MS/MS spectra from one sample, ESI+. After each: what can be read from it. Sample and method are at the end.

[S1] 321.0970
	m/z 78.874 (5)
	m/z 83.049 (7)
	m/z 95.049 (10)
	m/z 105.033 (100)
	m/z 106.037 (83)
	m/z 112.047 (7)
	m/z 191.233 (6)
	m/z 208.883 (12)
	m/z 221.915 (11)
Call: Tentative composition C16H17O7+. Some main peaks are unassigned, so the spectrum may be mixed. RT 7.0 min.

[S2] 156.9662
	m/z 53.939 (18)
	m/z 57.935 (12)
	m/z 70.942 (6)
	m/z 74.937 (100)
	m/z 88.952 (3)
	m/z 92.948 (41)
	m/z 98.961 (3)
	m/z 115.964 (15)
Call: Likely inorganic or metal-containing ion. RT 6.9 min.

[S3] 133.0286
	m/z 51.023 (70) [C4H3+ (loss of C4H2O2)]
	m/z 53.038 (7)
	m/z 59.930 (3)
	m/z 65.039 (8)
	m/z 77.038 (100) [C6H5+ (loss of C2O2)]
	m/z 79.018 (4) [C5H3O+ (loss of C3H2O)]
	m/z 79.054 (32)
	m/z 89.002 (27)
	m/z 95.049 (100)
	m/z 100.957 (4)
	m/z 103.054 (11)
	m/z 105.033 (29) [C7H5O+ (loss of CO)]
	m/z 105.070 (31)
	m/z 117.959 (35)
	m/z 118.041 (4)
	m/z 133.028 (19) [C8H5O2+ precursor]
Call: The ion is C8H5O2+. RT 6.9 min.
Structure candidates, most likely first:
bicyclo[4.2.0]octa-1(6),3,7-triene-2,5-dione, O=c1ccc(=O)c2ccc1=2 as [M+H]+ (0.15)
pentalene-1,6-dione, O=c1ccc2ccc(=O)c1=2 as [M+H]+ (0.13)
2-carboxybenzaldehyde, O=Cc1ccccc1C(=O)O as [M+H-H2O]+ (0.04)
pentalene-1,4-dione, O=c1ccc2c(=O)ccc1=2 as [M+H]+ (0.03)
something else (0.65)

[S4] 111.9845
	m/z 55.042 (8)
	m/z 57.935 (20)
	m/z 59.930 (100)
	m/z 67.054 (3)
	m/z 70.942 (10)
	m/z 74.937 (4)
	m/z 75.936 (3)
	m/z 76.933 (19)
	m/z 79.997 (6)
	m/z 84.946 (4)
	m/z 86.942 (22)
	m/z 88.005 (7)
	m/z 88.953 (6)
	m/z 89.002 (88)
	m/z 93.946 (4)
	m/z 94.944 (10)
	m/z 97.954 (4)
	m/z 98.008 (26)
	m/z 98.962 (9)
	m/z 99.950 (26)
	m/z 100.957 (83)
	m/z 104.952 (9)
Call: Likely inorganic or metal-containing ion. RT 7.0 min.

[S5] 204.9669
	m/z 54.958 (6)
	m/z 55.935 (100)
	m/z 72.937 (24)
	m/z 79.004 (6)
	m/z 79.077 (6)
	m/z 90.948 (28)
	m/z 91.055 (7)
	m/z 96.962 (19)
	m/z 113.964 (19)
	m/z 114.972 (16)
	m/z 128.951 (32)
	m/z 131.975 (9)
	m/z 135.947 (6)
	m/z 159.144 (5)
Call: Likely inorganic or metal-containing ion. RT 7.0 min.

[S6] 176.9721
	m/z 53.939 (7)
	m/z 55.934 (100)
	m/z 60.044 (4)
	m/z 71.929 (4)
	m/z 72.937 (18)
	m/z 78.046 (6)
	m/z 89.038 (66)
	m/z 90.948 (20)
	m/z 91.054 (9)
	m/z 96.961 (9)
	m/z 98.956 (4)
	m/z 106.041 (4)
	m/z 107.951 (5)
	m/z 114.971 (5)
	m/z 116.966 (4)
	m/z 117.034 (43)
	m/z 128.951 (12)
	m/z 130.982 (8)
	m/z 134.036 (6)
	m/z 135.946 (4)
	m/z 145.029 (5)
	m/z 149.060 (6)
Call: Likely inorganic or metal-containing ion. RT 7.0 min.

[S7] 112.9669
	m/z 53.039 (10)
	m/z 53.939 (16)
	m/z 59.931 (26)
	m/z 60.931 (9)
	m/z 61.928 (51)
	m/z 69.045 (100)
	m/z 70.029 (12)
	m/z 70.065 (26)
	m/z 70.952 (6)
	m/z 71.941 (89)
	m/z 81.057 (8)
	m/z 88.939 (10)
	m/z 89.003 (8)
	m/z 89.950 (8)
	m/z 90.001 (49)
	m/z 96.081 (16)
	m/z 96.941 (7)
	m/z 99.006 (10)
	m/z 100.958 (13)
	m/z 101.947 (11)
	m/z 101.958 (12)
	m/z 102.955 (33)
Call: Likely inorganic or metal-containing ion. RT 6.9 min.

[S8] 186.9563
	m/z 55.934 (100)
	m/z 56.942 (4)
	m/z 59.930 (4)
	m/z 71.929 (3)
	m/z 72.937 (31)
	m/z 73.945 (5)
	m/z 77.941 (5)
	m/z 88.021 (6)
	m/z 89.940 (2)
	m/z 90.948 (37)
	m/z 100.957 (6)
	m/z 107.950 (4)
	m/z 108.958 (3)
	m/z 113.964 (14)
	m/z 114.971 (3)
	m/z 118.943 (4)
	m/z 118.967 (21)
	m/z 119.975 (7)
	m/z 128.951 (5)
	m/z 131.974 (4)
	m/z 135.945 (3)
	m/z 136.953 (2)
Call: Likely inorganic or metal-containing ion. RT 7.0 min.

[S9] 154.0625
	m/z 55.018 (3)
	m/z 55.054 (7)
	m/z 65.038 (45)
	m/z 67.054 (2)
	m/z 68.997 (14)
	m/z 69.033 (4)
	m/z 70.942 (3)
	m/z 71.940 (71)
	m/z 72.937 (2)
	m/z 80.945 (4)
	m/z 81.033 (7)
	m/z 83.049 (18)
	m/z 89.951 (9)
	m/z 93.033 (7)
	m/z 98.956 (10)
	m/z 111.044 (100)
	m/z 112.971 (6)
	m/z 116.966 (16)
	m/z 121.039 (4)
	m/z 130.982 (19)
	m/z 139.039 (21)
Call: Low-mass fragments fit 139.039 C7H7O3+, 111.044 C6H7O2+, 93.033 C6H5O+, 83.049 C5H7O+, 81.033 C5H5O+, 65.038 C5H5+, 55.054 C4H7+. No confident formula. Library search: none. RT 6.9 min.

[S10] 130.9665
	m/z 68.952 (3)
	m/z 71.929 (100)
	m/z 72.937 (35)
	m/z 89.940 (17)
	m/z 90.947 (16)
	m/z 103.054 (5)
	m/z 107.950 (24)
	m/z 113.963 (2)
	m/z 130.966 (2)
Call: Likely inorganic or metal-containing ion. RT 7.0 min.

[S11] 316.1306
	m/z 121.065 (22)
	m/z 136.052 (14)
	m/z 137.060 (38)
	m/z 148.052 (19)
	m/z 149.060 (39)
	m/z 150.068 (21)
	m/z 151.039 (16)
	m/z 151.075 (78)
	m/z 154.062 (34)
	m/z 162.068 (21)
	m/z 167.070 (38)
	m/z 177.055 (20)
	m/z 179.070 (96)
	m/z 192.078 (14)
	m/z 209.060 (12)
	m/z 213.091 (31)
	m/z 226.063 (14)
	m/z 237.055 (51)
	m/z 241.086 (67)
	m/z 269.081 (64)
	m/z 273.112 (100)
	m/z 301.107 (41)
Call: Probably not a sample metabolite as such: calcium adduct ion, CaC12H24N2O5+. RT 6.9 min.

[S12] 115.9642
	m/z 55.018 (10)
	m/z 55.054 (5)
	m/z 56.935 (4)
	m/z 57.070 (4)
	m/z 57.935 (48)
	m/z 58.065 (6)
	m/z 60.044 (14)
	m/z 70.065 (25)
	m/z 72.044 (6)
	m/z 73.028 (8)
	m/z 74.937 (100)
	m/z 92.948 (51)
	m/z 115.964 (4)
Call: Probably not a sample metabolite as such: nickel adduct ion, NiC2H4NO+. RT 6.9 min.

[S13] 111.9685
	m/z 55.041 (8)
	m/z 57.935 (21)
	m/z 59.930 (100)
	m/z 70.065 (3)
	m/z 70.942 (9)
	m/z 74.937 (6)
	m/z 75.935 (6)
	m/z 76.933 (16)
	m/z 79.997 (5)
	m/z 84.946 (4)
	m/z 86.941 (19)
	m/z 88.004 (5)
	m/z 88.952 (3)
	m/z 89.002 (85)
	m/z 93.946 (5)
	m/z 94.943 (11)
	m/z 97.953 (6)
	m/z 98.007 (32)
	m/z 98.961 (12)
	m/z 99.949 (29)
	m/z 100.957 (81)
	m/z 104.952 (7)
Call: Likely inorganic or metal-containing ion. RT 7.0 min.

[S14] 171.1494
	m/z 53.939 (81)
	m/z 55.054 (57) [C4H7+ (loss of C5H12N2O)]
	m/z 57.070 (6) [C4H9+ (loss of C5H10N2O)]
	m/z 69.934 (4)
	m/z 70.065 (5) [C4H8N+ (loss of C5H11NO)]
	m/z 70.941 (13)
	m/z 71.949 (8)
	m/z 72.044 (100) [C3H6NO+ (loss of C6H13N)]
	m/z 72.081 (14) [C4H10N+ (loss of C5H9NO)]
	m/z 72.937 (5)
	m/z 73.028 (6)
	m/z 78.997 (17)
	m/z 83.085 (12) [C6H11+ (loss of C3H8N2O)]
	m/z 88.952 (19)
	m/z 89.071 (20) [C3H9N2O+ (loss of C6H10)]
	m/z 96.081 (7) [C6H10N+ (loss of C3H9NO)]
	m/z 97.007 (26)
	m/z 100.112 (44) [C6H14N+ (loss of C3H5NO)]
	m/z 113.107 (37) [C6H13N2+ (loss of C3H6O)]
	m/z 120.023 (5)
	m/z 126.955 (6)
	m/z 142.147 (5)
Call: Likely formula C9H18N2O ([M+H]+, ion C9H19N2O+). RT 7.0 min.

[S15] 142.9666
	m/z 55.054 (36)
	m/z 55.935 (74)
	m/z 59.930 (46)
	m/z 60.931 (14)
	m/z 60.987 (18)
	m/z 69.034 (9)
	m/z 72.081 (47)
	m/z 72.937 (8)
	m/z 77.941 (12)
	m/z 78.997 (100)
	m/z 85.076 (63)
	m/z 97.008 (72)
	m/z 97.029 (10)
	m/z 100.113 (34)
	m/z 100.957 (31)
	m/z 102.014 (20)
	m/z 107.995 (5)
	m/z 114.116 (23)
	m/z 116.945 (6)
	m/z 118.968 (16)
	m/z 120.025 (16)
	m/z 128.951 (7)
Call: No confident formula. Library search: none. RT 7.0 min.

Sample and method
Source: Piper
Instrument: Orbitrap ID-X
Preparation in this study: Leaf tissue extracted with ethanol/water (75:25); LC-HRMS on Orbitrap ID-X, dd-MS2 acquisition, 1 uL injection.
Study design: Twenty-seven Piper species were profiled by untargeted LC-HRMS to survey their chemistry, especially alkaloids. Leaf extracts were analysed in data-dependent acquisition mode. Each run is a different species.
Run details: material: leaf; extract: ethanol/water 75:25; method: LC-HRMS Orbitrap ID-X, dd-MS2, 1 uL injection
Study: Piper Plants LC-HRMS Screening
